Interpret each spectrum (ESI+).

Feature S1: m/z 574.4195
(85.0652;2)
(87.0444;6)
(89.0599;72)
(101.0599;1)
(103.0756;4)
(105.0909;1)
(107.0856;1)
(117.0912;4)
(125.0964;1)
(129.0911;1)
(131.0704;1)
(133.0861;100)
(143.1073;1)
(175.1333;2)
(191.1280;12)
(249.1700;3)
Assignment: Ion C27H60NO11+, likely [M+NH4]+ of C27H56O11; structure open. Likely class: Organooxygen compounds. Estimated probability 0.89. Retention 4.2 min.
Chance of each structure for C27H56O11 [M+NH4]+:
  CC(CO)OCC(C)OCC(C)OCC(C)OCC(C)OCC(C)OCC(C)OCCOCCOCCO (in silico) 0.14
  none of these 0.86
Peak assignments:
  191.1280 = C9H19O4+
  133.0861 = C6H13O3+
  89.0599 = C4H9O2+
  87.0444 = C4H7O2+

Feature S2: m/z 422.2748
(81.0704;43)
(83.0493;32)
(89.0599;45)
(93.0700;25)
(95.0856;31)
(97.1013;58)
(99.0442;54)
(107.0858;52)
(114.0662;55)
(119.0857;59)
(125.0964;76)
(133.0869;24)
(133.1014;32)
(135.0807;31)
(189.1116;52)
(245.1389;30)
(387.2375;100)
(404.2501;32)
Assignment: Tentative composition C20H40NO8+. Estimated probability 0.63. Retention 4.2 min.
Peak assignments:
  387.2375 = C20H35O7+ (H2O + NH3 lost)
  245.1389 = C12H21O5+
  189.1116 = C9H17O4+
  135.0807 = C9H11O+
  133.1014 = C10H13+
  133.0869 = C6H13O3+
  125.0964 = C8H13O+
  119.0857 = C9H11+
  107.0858 = C8H11+
  99.0442 = C5H7O2+
  97.1013 = C7H13+
  95.0856 = C7H11+
  93.0700 = C7H9+
  89.0599 = C4H9O2+
  83.0493 = C5H7O+
  81.0704 = C6H9+

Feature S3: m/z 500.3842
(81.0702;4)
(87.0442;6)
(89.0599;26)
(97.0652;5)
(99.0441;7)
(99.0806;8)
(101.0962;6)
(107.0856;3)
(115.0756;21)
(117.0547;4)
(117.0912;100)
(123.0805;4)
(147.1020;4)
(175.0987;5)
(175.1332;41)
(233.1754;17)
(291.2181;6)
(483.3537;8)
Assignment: Small ions: 117.0912 C6H13O2+, 115.0756 C6H11O2+, 101.0962 C6H13O+, 99.0806 C6H11O+, 99.0441 C5H7O2+, 89.0599 C4H9O2+, 87.0442 C4H7O2+. Commonly read as 89.0599 (polyethylene glycol unit), though other structures fit. Retention 4.4 min.

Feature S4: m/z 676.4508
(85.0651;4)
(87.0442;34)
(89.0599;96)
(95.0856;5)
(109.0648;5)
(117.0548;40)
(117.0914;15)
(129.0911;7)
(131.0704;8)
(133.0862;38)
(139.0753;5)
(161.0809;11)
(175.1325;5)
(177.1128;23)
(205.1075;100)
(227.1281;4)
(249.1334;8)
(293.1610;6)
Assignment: Small ions: 133.0862 C6H13O3+, 131.0704 C6H11O3+, 129.0911 C7H13O2+, 117.0914 C6H13O2+, 117.0548 C5H9O3+, 95.0856 C7H11+, 89.0599 C4H9O2+, 87.0442 C4H7O2+. Commonly read as 133.0862 (polyethylene glycol unit), 89.0599 (polyethylene glycol unit), though other structures fit. Retention 4.4 min.

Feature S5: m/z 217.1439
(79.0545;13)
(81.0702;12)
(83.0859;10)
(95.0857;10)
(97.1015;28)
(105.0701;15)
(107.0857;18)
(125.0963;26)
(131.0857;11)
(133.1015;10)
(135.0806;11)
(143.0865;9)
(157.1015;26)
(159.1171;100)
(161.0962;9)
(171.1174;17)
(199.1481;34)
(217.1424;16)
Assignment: Ion C11H21O4+, likely [M+H]+ of C11H20O4; structure open. Retention 4.3 min.

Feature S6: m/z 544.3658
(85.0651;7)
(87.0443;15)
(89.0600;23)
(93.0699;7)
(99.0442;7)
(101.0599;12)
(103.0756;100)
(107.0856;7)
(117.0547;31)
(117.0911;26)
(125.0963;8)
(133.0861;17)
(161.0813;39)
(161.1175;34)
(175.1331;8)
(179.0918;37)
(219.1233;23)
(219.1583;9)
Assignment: Small ions: 161.1175 C8H17O3+, 161.0813 C7H13O4+, 133.0861 C6H13O3+, 125.0963 C8H13O+, 117.0911 C6H13O2+, 117.0547 C5H9O3+, 107.0856 C8H11+, 103.0756 C5H11O2+, 101.0599 C5H9O2+, 99.0442 C5H7O2+, 93.0699 C7H9+, 89.0600 C4H9O2+, 87.0443 C4H7O2+, 85.0651 C5H9O+. Commonly read as 133.0861 (polyethylene glycol unit), 89.0600 (polyethylene glycol unit), though other structures fit. Retention 4.4 min.

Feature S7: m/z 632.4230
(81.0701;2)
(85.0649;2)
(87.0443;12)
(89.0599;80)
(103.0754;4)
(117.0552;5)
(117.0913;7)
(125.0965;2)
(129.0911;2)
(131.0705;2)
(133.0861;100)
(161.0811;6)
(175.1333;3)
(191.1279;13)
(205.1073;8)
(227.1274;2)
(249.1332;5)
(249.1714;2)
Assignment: Tentative composition C29H62NO13+. Estimated probability 0.63. Retention 4.4 min.
Peak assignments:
  249.1332 = C11H21O6+
  205.1073 = C9H17O5+
  191.1279 = C9H19O4+
  161.0811 = C7H13O4+
  133.0861 = C6H13O3+
  117.0913 = C6H13O2+
  117.0552 = C5H9O3+
  103.0754 = C5H11O2+
  89.0599 = C4H9O2+
  87.0443 = C4H7O2+

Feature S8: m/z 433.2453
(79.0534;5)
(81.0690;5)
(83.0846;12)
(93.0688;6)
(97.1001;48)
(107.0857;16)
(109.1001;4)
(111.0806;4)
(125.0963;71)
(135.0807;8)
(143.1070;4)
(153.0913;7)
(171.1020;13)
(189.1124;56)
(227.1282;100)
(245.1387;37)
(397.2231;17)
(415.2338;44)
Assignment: Reads as magnesium adduct ion (MgC18H39N3O5S+). Estimated probability 0.54. Retention 4.4 min.

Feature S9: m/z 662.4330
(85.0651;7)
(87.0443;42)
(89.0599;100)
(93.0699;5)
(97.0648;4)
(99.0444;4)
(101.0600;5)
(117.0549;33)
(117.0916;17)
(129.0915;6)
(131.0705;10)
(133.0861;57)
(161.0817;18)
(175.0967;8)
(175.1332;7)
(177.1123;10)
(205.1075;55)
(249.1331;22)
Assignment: Tentative composition C30H64NO14+. Estimated probability 0.73. Retention 4.2 min.
Peak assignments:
  249.1331 = C11H21O6+
  205.1075 = C9H17O5+
  177.1123 = C8H17O4+
  175.1332 = C9H19O3+
  175.0967 = C8H15O4+
  161.0817 = C7H13O4+
  133.0861 = C6H13O3+
  131.0705 = C6H11O3+
  129.0915 = C7H13O2+
  117.0916 = C6H13O2+
  117.0549 = C5H9O3+
  101.0600 = C5H9O2+
  99.0444 = C5H7O2+
  97.0648 = C6H9O+
  93.0699 = C7H9+
  89.0599 = C4H9O2+
  87.0443 = C4H7O2+
  85.0651 = C5H9O+

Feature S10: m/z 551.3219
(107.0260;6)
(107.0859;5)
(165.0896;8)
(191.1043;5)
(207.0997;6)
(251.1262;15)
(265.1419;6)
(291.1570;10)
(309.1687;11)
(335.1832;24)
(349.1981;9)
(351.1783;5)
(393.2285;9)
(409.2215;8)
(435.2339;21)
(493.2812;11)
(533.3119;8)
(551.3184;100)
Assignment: Tentative composition C28H48NaO9+. Estimated probability 0.57. Retention 4.3 min.
Peak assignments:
  551.3184 = C28H48NaO9+ precursor
  533.3119 = C28H46NaO8+ (H2O lost)
  393.2285 = C22H33O6+
  351.1783 = C17H28NaO6+
  349.1981 = C18H30NaO5+
  335.1832 = C17H28NaO5+
  309.1687 = C15H26NaO5+
  291.1570 = C15H24NaO4+
  265.1419 = C13H22NaO4+
  251.1262 = C12H20NaO4+
  207.0997 = C10H16NaO3+
  191.1043 = C10H16NaO2+
  165.0896 = C8H14NaO2+
  107.0859 = C8H11+

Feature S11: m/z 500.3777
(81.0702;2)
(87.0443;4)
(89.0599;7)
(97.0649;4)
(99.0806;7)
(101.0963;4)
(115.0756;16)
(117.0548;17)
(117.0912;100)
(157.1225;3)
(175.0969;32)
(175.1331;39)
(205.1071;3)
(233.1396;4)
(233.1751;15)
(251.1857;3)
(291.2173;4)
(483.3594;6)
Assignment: [M+NH4]+ of C24H50O9, probably PPG (8), CC(O)COC(C)COC(C)COC(C)COC(C)COC(C)COC(C)COC(C)CO. Estimated probability 0.75. Retention 4.4 min.
Chance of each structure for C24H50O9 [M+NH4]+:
  PPG (8), CC(O)COC(C)COC(C)COC(C)COC(C)COC(C)COC(C)COC(C)CO 0.75
  OCCCOCCCOCCCOCCCOCCCOCCCOCCCOCCCO 0.05
  CC(O)COC(C)COC(C)COC(C)COCC(C)OCC(C)OCC(C)OCC(C)O 0.04
  none of these 0.16
Peak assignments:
  233.1751 = C12H25O4+
  233.1396 = C11H21O5+
  175.1331 = C9H19O3+
  175.0969 = C8H15O4+
  117.0912 = C6H13O2+
  117.0548 = C5H9O3+
  115.0756 = C6H11O2+
  101.0963 = C6H13O+
  99.0806 = C6H11O+
  97.0649 = C6H9O+
  89.0599 = C4H9O2+ (*COC(C)CO)

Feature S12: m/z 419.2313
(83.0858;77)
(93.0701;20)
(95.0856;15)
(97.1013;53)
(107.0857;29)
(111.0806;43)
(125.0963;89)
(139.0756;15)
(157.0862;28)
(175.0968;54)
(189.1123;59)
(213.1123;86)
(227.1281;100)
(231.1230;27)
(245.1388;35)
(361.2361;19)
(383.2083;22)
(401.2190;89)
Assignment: Candidate ion formulas, none certain: C19H36N2O6P+ 0.10. Small ions: 157.0862 C8H13O3+, 125.0963 C8H13O+, 111.0806 C7H11O+, 107.0857 C8H11+, 97.1013 C7H13+, 95.0856 C7H11+, 93.0701 C7H9+, 83.0858 C6H11+. Retention 4.1 min.

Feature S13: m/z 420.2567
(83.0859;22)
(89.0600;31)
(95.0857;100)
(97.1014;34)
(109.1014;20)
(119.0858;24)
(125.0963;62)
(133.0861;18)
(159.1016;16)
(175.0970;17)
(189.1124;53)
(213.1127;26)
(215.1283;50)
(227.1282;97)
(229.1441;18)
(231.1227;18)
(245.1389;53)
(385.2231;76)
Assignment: Small ions: 133.0861 C6H13O3+, 125.0963 C8H13O+, 119.0858 C9H11+, 109.1014 C8H13+, 97.1014 C7H13+, 95.0857 C7H11+, 89.0600 C4H9O2+, 83.0859 C6H11+. Commonly read as 133.0861 (polyethylene glycol unit), 89.0600 (polyethylene glycol unit), though other structures fit. Retention 4.3 min.

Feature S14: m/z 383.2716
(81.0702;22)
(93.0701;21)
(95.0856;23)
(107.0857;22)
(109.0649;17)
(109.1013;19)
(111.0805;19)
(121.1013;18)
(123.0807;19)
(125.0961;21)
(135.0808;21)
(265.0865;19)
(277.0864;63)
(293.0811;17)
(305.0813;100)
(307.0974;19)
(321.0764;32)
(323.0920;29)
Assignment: Tentative composition C24H35N2O2+. A better scan would help confirm this. Estimated probability 0.71. Retention 4.2 min.
Peak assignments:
  135.0808 = C9H11O+
  125.0961 = C8H13O+
  123.0807 = C8H11O+
  121.1013 = C9H13+
  111.0805 = C7H11O+
  109.1013 = C8H13+
  109.0649 = C7H9O+
  107.0857 = C8H11+
  95.0856 = C7H11+
  93.0701 = C7H9+
  81.0702 = C6H9+

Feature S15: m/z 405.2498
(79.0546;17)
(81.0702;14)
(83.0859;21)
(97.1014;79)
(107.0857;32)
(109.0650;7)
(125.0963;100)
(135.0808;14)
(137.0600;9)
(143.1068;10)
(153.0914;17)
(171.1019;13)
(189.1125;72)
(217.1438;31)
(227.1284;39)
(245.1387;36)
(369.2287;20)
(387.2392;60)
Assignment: Tentative composition C20H37O8+. Retention 4.2 min.
Peak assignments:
  387.2392 = C20H35O7+ (H2O lost)
  369.2287 = C20H33O6+ (2 H2O lost)
  245.1387 = C12H21O5+
  227.1284 = C12H19O4+
  217.1438 = C11H21O4+
  189.1125 = C9H17O4+
  171.1019 = C9H15O3+
  153.0914 = C9H13O2+
  143.1068 = C8H15O2+
  137.0600 = C8H9O2+
  135.0808 = C9H11O+
  125.0963 = C8H13O+
  109.0650 = C7H9O+
  107.0857 = C8H11+
  97.1014 = C7H13+
  83.0859 = C6H11+
  81.0702 = C6H9+
  79.0546 = C6H7+

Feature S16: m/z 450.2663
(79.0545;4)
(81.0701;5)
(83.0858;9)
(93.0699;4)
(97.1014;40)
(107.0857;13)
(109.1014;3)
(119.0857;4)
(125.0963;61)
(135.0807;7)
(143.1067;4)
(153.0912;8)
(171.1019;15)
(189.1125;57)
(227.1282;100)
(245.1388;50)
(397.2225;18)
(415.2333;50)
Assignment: Small ions: 171.1019 C9H15O3+, 135.0807 C9H11O+, 125.0963 C8H13O+, 107.0857 C8H11+, 97.1014 C7H13+, 83.0858 C6H11+. Retention 4.3 min.

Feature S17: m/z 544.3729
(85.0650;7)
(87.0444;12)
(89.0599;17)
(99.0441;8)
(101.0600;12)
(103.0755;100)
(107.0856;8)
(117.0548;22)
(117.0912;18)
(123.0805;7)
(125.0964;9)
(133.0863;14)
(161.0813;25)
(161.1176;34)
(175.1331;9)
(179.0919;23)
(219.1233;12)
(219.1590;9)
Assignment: Small ions: 161.1176 C8H17O3+, 161.0813 C7H13O4+, 133.0863 C6H13O3+, 125.0964 C8H13O+, 123.0805 C8H11O+, 117.0912 C6H13O2+, 117.0548 C5H9O3+, 107.0856 C8H11+, 103.0755 C5H11O2+, 101.0600 C5H9O2+, 99.0441 C5H7O2+, 89.0599 C4H9O2+, 87.0444 C4H7O2+, 85.0650 C5H9O+. Commonly read as 89.0599 (polyethylene glycol unit), though other structures fit. Retention 4.4 min.

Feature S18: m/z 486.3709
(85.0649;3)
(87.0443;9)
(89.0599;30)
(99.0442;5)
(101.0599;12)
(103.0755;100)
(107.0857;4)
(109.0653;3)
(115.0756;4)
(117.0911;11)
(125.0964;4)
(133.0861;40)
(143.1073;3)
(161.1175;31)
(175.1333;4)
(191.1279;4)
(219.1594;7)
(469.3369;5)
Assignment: Small ions: 161.1175 C8H17O3+, 133.0861 C6H13O3+, 117.0911 C6H13O2+, 103.0755 C5H11O2+, 101.0599 C5H9O2+, 99.0442 C5H7O2+, 89.0599 C4H9O2+, 87.0443 C4H7O2+. Commonly read as 133.0861 (polyethylene glycol unit), 89.0599 (polyethylene glycol unit), though other structures fit. Retention 4.1 min.

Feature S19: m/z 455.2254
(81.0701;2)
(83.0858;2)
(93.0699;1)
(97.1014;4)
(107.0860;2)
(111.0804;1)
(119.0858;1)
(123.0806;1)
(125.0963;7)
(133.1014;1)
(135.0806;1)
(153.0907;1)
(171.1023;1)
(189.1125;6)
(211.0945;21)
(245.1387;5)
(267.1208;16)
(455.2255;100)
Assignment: Tentative composition C21H36NaO9+. Retention 4.3 min.
Peak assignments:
  455.2255 = C21H36NaO9+ precursor
  267.1208 = C12H20NaO5+
  245.1387 = C12H21O5+
  211.0945 = C9H16NaO4+
  189.1125 = C9H17O4+
  171.1023 = C9H15O3+
  135.0806 = C9H11O+
  133.1014 = C10H13+
  125.0963 = C8H13O+
  111.0804 = C7H11O+
  107.0860 = C8H11+
  97.1014 = C7H13+
  93.0699 = C7H9+
  83.0858 = C6H11+
  81.0701 = C6H9+

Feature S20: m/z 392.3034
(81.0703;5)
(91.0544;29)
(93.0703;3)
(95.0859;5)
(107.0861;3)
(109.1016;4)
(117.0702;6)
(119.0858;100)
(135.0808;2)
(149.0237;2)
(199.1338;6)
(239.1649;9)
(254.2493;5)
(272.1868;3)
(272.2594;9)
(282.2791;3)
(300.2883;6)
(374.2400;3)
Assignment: Small ions: 119.0858 C9H11+, 117.0702 C9H9+, 91.0544 C7H7+. Commonly read as 91.0544 (benzyl or tropylium), though other structures fit. Retention 4.2 min.

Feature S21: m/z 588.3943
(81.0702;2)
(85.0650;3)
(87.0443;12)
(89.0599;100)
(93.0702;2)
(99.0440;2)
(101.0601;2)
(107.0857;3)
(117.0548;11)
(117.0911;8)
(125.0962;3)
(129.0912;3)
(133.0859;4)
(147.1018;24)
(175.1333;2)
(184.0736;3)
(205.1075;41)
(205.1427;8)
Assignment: Tentative composition C27H58NO12+. The call may need more than this one scan. Estimated probability 0.55. Retention 4.4 min.
Peak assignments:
  205.1075 = C9H17O5+
  147.1018 = C7H15O3+
  133.0859 = C6H13O3+
  117.0911 = C6H13O2+
  117.0548 = C5H9O3+
  89.0599 = C4H9O2+
  87.0443 = C4H7O2+

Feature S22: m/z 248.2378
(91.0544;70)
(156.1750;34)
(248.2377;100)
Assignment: Tentatively Benzyl-dimethyl-octylammonium, CCCCCCCC[N+](C)(C)Cc1ccccc1 (C17H30N, [M]+). Estimated probability 0.64. Retention 4.4 min.
Chance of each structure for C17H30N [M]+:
  Benzyl-dimethyl-octylammonium, CCCCCCCC[N+](C)(C)Cc1ccccc1 0.64
  none of these 0.36
Peak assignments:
  248.2377 = C17H30N+ precursor
  156.1750 = C10H22N+ (C7H8 lost)
  91.0544 = C7H7+

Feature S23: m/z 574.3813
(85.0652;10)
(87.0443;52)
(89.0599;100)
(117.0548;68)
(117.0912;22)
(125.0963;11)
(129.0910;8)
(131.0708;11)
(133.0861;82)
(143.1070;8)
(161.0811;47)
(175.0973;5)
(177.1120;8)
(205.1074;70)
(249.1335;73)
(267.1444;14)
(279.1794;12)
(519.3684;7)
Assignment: Ion C26H56NO12+, likely [M+NH4]+ of C26H52O12; structure open. Estimated probability 0.81. Retention 4.1 min.
Peak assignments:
  279.1794 = C13H27O6+
  267.1444 = C11H23O7+
  249.1335 = C11H21O6+
  205.1074 = C9H17O5+
  177.1120 = C8H17O4+
  175.0973 = C8H15O4+
  161.0811 = C7H13O4+
  143.1070 = C8H15O2+
  133.0861 = C6H13O3+
  131.0708 = C6H11O3+
  129.0910 = C7H13O2+
  125.0963 = C8H13O+
  117.0912 = C6H13O2+
  117.0548 = C5H9O3+
  89.0599 = C4H9O2+
  87.0443 = C4H7O2+
  85.0652 = C5H9O+

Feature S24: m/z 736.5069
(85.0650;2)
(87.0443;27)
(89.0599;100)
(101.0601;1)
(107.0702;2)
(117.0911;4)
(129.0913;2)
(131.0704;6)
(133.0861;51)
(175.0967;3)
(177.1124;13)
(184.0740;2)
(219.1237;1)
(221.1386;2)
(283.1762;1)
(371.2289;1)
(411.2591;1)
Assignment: Small ions: 133.0861 C6H13O3+, 131.0704 C6H11O3+, 89.0599 C4H9O2+, 87.0443 C4H7O2+. Commonly read as 133.0861 (polyethylene glycol unit), 89.0599 (polyethylene glycol unit), though other structures fit. Retention 4.1 min.

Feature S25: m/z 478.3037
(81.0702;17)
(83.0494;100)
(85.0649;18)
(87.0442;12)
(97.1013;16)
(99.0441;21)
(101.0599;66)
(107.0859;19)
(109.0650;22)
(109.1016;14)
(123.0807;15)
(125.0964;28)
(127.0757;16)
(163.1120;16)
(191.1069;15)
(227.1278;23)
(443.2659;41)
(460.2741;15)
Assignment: Tentative composition C23H44NO9+. Estimated probability 0.85. Retention 4.3 min.
Peak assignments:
  443.2659 = C23H39O8+ (H2O + NH3 lost)
  227.1278 = C12H19O4+
  191.1069 = C12H15O2+
  163.1120 = C11H15O+
  127.0757 = C7H11O2+
  125.0964 = C8H13O+
  123.0807 = C8H11O+
  109.1016 = C8H13+
  109.0650 = C7H9O+
  107.0859 = C8H11+
  101.0599 = C5H9O2+
  99.0441 = C5H7O2+
  97.1013 = C7H13+
  87.0442 = C4H7O2+
  85.0649 = C5H9O+
  83.0494 = C5H7O+
  81.0702 = C6H9+

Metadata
Organism listed for the study: Homo sapiens
MS platform: Q Exactive
Preparation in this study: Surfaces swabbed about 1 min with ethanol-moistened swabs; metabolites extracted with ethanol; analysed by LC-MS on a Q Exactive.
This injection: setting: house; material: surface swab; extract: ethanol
Study: Homechem LCMS data
